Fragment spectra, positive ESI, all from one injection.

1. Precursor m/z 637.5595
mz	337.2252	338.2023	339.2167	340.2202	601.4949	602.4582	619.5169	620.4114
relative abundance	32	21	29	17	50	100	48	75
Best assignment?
Ion formula probably C39H74NO5+. The selected precursor is its M+1 isotope peak. Eluted at 14.8 min.

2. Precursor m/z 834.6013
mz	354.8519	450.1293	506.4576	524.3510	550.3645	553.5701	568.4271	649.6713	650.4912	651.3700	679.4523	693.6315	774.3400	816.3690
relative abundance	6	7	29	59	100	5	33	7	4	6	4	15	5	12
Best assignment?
Tentatively the lipid PC 38:3 (C46H86NO8P, [M+Na]+). Another ion of the same compound would help confirm this. Eluted at 15.1 min.

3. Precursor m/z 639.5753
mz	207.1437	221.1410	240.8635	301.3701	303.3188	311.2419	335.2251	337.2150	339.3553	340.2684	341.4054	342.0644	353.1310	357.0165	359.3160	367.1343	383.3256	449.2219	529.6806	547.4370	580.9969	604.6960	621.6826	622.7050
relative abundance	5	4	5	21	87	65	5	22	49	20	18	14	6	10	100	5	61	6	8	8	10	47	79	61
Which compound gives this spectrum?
Ion formula probably C39H76NO5+. The selected precursor is its M+1 isotope peak. Eluted at 15.7 min.

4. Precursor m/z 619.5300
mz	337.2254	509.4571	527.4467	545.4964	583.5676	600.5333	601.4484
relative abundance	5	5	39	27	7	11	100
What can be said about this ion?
Ion formula probably C39H71O5+. Another ion of the same compound would help confirm this. Much of the strong signal is not assigned to this ion. Eluted at 15.9 min.

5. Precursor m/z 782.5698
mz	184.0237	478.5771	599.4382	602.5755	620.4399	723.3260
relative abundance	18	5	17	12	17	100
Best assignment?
Ion formula probably C44H81NO8P+. Much of the strong signal is not assigned to this ion. Eluted at 15.9 min.

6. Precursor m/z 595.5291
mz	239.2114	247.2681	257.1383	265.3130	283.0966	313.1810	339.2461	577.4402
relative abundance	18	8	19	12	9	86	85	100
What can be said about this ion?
Ion formula probably C37H71O5+. Another ion of the same compound would help confirm this. Much of the strong signal is not assigned to this ion. Eluted at 16.2 min.

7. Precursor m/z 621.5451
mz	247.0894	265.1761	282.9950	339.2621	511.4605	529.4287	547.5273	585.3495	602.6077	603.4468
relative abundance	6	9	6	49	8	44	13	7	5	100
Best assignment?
Ion formula probably C39H73O5+. Another ion of the same compound would help confirm this. Much of the strong signal is not assigned to this ion. Eluted at 16.2 min.

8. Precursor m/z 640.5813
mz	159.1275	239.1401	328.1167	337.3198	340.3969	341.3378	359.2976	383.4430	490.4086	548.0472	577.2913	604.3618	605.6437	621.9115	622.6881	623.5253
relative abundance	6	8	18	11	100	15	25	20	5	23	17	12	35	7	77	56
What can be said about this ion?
Ion formula probably C39H78NO5+. This scan alone may not settle the call. Much of the strong signal is not assigned to this ion. Eluted at 16.3 min.

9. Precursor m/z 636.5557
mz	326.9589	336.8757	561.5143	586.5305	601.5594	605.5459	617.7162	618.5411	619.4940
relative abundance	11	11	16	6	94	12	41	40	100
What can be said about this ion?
Reads as inorganic or metal-containing ion. Eluted at 16.5 min.

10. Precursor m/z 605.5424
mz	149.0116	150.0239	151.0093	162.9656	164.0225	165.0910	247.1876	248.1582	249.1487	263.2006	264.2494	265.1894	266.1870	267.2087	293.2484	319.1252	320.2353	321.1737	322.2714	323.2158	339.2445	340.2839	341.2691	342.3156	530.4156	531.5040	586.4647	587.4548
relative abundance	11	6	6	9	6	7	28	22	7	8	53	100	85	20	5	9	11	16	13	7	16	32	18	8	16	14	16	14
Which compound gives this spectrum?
Ion formula probably C39H71O4+. The selected precursor is its M+2 isotope peak. Eluted at 16.6 min.

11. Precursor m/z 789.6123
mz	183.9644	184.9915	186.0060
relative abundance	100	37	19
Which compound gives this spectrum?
Ion formula probably C43H86N2O8P+. Eluted at 16.8 min.
Assigned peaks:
  183.9644 C2H3NO7P+

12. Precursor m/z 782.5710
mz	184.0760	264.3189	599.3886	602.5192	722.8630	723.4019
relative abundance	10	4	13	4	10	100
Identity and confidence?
Ion formula probably C44H81NO8P+. Much of the strong signal is not assigned to this ion. Eluted at 17.1 min.

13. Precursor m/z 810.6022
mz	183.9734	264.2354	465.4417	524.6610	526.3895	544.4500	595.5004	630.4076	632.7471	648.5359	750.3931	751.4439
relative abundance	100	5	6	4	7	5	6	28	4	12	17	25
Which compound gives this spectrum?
Ion formula probably C46H85NO8P+. This scan alone may not settle the call. Much of the strong signal is not assigned to this ion. Eluted at 17.6 min.

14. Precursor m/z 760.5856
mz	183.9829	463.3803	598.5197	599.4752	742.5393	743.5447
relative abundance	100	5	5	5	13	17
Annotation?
Ion formula probably C42H83NO8P+. This scan alone may not settle the call. Much of the strong signal is not assigned to this ion. Eluted at 17.7 min.

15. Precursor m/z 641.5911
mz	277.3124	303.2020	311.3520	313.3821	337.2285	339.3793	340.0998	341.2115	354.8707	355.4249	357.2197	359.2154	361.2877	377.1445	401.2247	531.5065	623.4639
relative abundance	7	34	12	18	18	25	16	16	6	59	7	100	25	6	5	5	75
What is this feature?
Ion formula probably C39H78NO5+. The selected precursor is its M+1 isotope peak. Eluted at 17.7 min.

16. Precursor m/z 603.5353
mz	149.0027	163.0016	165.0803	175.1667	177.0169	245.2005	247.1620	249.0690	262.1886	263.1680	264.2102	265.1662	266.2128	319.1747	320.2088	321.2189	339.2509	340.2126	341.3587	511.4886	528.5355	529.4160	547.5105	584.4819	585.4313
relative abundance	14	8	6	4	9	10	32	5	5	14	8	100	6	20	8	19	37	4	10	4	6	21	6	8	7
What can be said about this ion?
Ion formula probably C39H71O4+. This scan alone may not settle the call. Much of the strong signal is not assigned to this ion. Eluted at 17.8 min.

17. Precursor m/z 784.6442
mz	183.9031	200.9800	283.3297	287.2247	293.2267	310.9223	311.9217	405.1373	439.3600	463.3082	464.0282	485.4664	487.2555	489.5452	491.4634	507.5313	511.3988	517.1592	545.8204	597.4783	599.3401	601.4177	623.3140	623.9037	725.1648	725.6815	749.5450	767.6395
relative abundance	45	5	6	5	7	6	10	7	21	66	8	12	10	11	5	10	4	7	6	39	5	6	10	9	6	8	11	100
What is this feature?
Ion formula probably C49H86NO6+. Eluted at 18.0 min.
Assigned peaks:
  293.2267 C22H29+
  439.3600 C30H47O2+
  463.3082 C27H43O6+
  491.4634 C36H59+
  511.3988 C30H55O6+

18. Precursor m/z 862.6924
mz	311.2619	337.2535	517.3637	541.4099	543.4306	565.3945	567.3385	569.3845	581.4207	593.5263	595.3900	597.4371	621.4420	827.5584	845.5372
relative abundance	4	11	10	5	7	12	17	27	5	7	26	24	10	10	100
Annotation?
Ion formula probably C55H92NO6+. Much of the strong signal is not assigned to this ion. Eluted at 18.4 min.

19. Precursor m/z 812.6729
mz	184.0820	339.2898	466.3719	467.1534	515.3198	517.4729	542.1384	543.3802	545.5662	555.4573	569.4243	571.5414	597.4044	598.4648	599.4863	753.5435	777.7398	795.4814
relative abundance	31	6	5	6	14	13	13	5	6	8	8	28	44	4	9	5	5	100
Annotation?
Ion formula probably C51H90NO6+. This scan alone may not settle the call. Much of the strong signal is not assigned to this ion. Eluted at 18.6 min.

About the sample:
Organism or sample type: Mus musculus
Instrument: LTQ-FT Thermo Scientific
Study design: Lipid droplets were isolated from hepatocytes of mice that were fed normal chow, fasted, or fed a high-fat diet. Lipidomic profiles of triacylglycerols and phospholipids were compared to see how nutritional stress changes the lipid droplet lipidome.
This injection: method: phospholipid positive mode LC-MS, FT-ICR; genotype: wild type; treatment: fasted, normal chow diet; material: hepatocyte lipid droplets
Dataset: MetaboLights MTBLS26 - GNPS Lipidomic analysis of lipid droplets from murine hepatocytes reveals distinct signatures for nutritional stress.
Accession: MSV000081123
